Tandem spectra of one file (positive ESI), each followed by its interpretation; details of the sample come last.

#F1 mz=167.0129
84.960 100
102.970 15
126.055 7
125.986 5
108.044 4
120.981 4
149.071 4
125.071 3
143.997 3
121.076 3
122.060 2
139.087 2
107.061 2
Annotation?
Likely calcium adduct ion: CaC5H7N2O2+. (p = 0.65). Observed at 2.3 min.

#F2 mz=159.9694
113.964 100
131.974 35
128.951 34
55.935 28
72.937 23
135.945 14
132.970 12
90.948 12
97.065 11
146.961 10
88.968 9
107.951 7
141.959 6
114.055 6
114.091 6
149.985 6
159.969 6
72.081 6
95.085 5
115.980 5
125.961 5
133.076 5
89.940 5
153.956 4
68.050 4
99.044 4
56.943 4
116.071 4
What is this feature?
Likely inorganic or metal-containing ion. (p = 0.80). Observed at 1.9 min.

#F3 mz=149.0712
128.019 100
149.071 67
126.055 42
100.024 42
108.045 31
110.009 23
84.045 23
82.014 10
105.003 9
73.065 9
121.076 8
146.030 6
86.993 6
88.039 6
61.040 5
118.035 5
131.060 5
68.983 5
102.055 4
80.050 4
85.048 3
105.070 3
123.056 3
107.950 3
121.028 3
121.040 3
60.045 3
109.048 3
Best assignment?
Ion formula probably C8H9N2O+. A better scan would help confirm this. Much of the strong signal is not assigned to this ion. Observed at 2.1 min.

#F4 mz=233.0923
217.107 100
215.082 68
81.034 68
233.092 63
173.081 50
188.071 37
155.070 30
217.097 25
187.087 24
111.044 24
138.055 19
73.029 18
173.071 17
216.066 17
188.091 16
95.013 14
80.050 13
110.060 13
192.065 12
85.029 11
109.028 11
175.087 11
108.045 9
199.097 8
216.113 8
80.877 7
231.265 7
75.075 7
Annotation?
The ion is C12H13N2O3+. (p = 0.97). Observed at 2.0 min.
Annotated peaks: 233.092 = precursor; 216.066 = C12H10NO3+ loss of NH3; 215.082 = C12H11N2O2+ loss of H2O; 192.065 = C10H10NO3+ loss of C2H3N; 188.071 = C11H10NO2+ loss of CH3NO; 187.087 = C11H11N2O+ loss of CH2O2; 173.071 = C10H9N2O+ loss of C2H4O2; 155.070 = C8H11O3+ loss of C4H2N2; 138.055 = C7H8NO2+ loss of C5H5NO; 111.044 = C6H7O2+; 110.060 = C6H8NO+; 109.028 = C6H5O2+; 108.045 = C6H6NO+; 95.013 = C5H3O2+; 85.029 = C4H5O2+; 81.034 = C5H5O+; 80.050 = C5H6N+; 73.029 = C3H5O2+

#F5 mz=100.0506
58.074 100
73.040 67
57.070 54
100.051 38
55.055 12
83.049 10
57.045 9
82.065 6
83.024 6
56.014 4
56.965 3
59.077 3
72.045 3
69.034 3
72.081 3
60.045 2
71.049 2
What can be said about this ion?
C3H6N3O+; most likely C3H5N3O as [M+H]+. No structure assigned. Much of the strong signal is not assigned to this ion. Observed at 1.9 min.

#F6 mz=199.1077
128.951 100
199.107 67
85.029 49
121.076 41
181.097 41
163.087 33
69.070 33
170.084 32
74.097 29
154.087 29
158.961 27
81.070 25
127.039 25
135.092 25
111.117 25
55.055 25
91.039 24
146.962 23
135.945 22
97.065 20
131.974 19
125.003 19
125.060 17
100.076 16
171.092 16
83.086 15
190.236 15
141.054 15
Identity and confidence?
The ion is C9H15N2O3+. A better scan would help confirm this. (p = 0.96). Observed at 2.2 min.
Annotated peaks: 199.107 = precursor; 181.097 = C9H13N2O2+ loss of H2O; 163.087 = C9H11N2O+ loss of 2 H2O; 154.087 = C8H12NO2+ loss of CH3NO; 141.054 = C7H9O3+ loss of C2H6N2; 135.092 = C8H11N2+ loss of CH2O2 + H2O; 127.039 = C6H7O3+ loss of C3H8N2; 125.060 = C7H9O2+ loss of C2H6N2O; 121.076 = C7H9N2+ loss of C2H6O3; 111.117 = C8H15+ loss of CN2O3; 100.076 = C5H10NO+ loss of C4H5NO2; 97.065 = C6H9O+; 91.039 = C3H7O3+; 85.029 = C4H5O2+; 83.086 = C6H11+; 81.070 = C6H9+; 74.097 = C4H12N+; 69.070 = C5H9+; 55.055 = C4H7+

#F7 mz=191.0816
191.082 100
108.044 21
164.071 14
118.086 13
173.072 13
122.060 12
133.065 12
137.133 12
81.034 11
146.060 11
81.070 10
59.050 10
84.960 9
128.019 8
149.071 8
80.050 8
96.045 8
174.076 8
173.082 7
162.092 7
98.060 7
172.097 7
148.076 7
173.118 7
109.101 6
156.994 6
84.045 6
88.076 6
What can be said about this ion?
C10H11N2O2+; most likely C10H10N2O2 as [M+H]+. No structure assigned. (p = 0.82). Observed at 1.9 min.
Annotated peaks: 191.082 = precursor; 173.072 = C10H9N2O+ loss of H2O; 164.071 = C9H10NO2+ loss of HCN; 149.071 = C8H9N2O+ loss of C2H2O; 148.076 = C9H10NO+ loss of HNCO; 146.060 = C9H8NO+ loss of CH3NO; 133.065 = C9H9O+ loss of CH2N2O; 122.060 = C7H8NO+ loss of C3H3NO; 108.044 = C6H6NO+ loss of C4H5NO; 98.060 = C5H8NO+ loss of C5H3NO; 96.045 = C5H6NO+ loss of C5H5NO; 84.045 = C4H6NO+; 81.070 = C6H9+; 81.034 = C5H5O+; 80.050 = C5H6N+; 59.050 = C3H7O+
Chance of each structure for C10H10N2O2 [M+H]+: 2-(4-hydroxyphenyl)-5-methyl-1H-pyrazol-3-one, Cc1cc(=O)n(-c2ccc(O)cc2)[nH]1, p=7%; CC(=O)Nc1ccc(O)cc1CC#N (in silico), p=4%; none of these, p=89%

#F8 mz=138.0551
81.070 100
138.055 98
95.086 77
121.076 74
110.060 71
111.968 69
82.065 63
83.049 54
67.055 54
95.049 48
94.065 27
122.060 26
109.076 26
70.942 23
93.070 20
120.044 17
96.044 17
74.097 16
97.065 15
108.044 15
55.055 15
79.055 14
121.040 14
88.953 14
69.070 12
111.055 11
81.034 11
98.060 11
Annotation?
Ion formula probably C7H8NO2+. Observed at 1.8 min.

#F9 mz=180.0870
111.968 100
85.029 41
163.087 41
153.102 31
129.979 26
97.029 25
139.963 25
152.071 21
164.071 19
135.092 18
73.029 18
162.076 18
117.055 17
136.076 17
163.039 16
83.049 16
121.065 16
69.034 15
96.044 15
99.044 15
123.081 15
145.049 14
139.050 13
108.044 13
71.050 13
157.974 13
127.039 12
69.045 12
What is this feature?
Ion formula probably C6H14NO5+. Much of the strong signal is not assigned to this ion. Observed at 2.3 min.

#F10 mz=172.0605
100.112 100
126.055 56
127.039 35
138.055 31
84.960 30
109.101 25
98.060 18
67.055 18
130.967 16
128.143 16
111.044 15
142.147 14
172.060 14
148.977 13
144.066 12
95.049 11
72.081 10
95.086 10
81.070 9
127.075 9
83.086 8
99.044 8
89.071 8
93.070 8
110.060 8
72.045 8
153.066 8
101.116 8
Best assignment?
The ion is C7H10NO4+. A better scan would help confirm this. Observed at 2.0 min.

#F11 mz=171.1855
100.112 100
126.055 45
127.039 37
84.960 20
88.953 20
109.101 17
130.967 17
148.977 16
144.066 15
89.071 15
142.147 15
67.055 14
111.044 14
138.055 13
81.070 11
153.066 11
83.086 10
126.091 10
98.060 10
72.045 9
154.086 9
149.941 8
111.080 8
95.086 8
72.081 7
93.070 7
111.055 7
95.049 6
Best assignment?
C10H23N2+; most likely C10H22N2 as [M+H]+. No structure assigned. Much of the strong signal is not assigned to this ion. Observed at 1.9 min.

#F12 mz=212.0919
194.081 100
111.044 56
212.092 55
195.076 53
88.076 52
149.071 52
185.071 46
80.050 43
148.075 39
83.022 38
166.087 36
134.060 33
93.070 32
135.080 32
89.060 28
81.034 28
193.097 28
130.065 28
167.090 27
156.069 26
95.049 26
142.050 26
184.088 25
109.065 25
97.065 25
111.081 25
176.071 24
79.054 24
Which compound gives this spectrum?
Mass differences fit H2O to 194.081, CH2O2 to 166.087, CH2O2 + H2O to 148.075, C5H8O4 to 80.050. Low-mass fragments fit 166.087 C9H12NO2+, 148.075 C9H10NO+, 142.050 C6H8NO3+, 135.080 C9H11O+, 111.081 C7H11O+, 111.044 C6H7O2+, 109.065 C7H9O+, 97.065 C6H9O+, 95.049 C6H7O+, 93.070 C7H9+, 89.060 C4H9O2+, 88.076 C4H10NO+, 81.034 C5H5O+, 80.050 C5H6N+, 79.054 C6H7+. Often a marker: 89.060 (polyethylene glycol unit); isomers are possible. Observed at 2.2 min.

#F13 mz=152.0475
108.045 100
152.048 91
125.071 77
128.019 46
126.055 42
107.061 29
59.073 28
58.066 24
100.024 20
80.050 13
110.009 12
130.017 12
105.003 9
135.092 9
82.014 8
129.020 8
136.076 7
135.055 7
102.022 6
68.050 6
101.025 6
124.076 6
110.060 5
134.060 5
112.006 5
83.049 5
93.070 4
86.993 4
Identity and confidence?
Low-mass fragments fit 108.045 C6H6NO+, 80.050 C5H6N+, 68.050 C4H6N+. Observed at 1.8 min.

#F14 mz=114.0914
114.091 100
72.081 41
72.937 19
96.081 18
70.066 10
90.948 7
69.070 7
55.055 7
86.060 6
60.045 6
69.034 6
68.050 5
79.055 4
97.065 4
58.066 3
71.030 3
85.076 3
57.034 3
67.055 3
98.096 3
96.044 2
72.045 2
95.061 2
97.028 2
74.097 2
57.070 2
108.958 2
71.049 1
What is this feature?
C6H12NO+; most likely C6H11NO as [M+H]+. No structure assigned. (p = 0.85). Observed at 2.3 min.
Annotated peaks: 114.091 = precursor; 97.065 = C6H9O+ loss of NH3; 96.081 = C6H10N+ loss of H2O; 86.060 = C4H8NO+ loss of C2H4; 79.055 = C6H7+ loss of H2O + NH3; 72.081 = C4H10N+ loss of C2H2O; 72.045 = C3H6NO+ loss of C3H6; 70.066 = C4H8N+ loss of C2H4O; 69.070 = C5H9+ loss of CH3NO; 69.034 = C4H5O+ loss of C2H7N; 68.050 = C4H6N+ loss of C2H6O; 67.055 = C5H7+ loss of CH5NO; 60.045 = C2H6NO+ loss of C4H6; 58.066 = C3H8N+ loss of C3H4O; 57.034 = C3H5O+ loss of C3H7N; 55.055 = C4H7+ loss of C2H5NO
Chance of each structure for C6H11NO [M+H]+: 3-iminohexan-2-one, CCCC(=N)C(C)=O, p=8%; 2-Acetylpyrrolidine, CC(=O)C1CCCN1, p=5%; 5-iminohexan-2-one, CC(=N)CCC(C)=O, p=3%; none of these, p=84%

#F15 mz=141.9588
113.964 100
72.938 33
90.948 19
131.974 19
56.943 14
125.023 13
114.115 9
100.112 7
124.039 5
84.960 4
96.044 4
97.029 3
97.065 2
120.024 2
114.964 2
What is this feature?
Likely inorganic or metal-containing ion. (p = 0.80). Observed at 1.8 min.

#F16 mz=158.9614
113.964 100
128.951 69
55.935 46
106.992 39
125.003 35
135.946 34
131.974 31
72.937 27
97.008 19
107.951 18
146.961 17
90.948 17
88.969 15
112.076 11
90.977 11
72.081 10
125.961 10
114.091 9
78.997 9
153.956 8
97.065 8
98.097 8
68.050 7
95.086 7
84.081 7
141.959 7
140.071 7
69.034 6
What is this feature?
Likely inorganic or metal-containing ion. (p = 0.80). Observed at 2.1 min.

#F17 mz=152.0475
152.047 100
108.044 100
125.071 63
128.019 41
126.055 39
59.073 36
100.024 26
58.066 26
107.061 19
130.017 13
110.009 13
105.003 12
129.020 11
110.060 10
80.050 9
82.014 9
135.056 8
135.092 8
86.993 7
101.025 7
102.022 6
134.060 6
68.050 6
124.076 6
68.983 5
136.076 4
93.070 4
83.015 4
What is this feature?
Low-mass fragments fit 108.044 C6H6NO+, 80.050 C5H6N+, 68.050 C4H6N+, 58.066 C3H8N+. Observed at 2.3 min.

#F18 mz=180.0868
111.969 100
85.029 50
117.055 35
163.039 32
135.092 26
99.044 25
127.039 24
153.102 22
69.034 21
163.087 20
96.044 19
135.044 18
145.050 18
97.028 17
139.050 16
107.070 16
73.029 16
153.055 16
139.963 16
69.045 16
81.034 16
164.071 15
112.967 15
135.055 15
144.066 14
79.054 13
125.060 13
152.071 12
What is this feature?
Ion formula probably C6H14NO5+. Observed at 2.0 min.

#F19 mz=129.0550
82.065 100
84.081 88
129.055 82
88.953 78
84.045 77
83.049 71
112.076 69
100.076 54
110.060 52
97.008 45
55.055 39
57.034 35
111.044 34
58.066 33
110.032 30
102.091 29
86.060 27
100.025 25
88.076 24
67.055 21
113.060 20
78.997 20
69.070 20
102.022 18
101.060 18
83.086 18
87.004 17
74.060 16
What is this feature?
Mass differences fit H2O to 111.044, CO to 101.060, CH2O2 to 83.049, C2H2O3 to 55.055. Low-mass fragments fit 113.060 C6H9O2+, 111.044 C6H7O2+, 101.060 C5H9O2+, 84.045 C4H6NO+, 83.049 C5H7O+, 69.070 C5H9+, 67.055 C5H7+, 55.055 C4H7+. Often a marker: 84.045 (glutamate or glutamine fragment); isomers are possible. Observed at 1.8 min.

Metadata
Source: Homo sapiens
MS platform: Q Exactive
This injection: material: human milk
Repository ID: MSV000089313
